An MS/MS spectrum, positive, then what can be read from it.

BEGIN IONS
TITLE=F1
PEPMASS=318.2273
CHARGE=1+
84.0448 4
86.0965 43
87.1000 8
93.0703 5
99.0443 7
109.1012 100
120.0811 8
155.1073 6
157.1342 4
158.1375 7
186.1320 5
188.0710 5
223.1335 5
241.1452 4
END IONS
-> Ion formula probably C16H32NO5+. Another ion of the same compound would help confirm this. Elutes at 2.0 min.
Annotated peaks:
  84.0448 = C4H6NO+
  86.0965 = C5H12N+
  93.0703 = C7H9+
  99.0443 = C5H7O2+
  109.1012 = C8H13+
  120.0811 = C8H10N+ (C8H22O5 lost)
  155.1073 = C9H15O2+ (C7H17NO3 lost)
  223.1335 = C13H19O3+ (C3H13NO2 lost)

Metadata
Source given for the study: environmental samples
Acquired on: Q Exactive
Preparation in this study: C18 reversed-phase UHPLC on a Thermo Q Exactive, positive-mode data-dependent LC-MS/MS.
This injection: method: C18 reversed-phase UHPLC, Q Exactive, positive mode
Title: EMP 500 Metabolomics
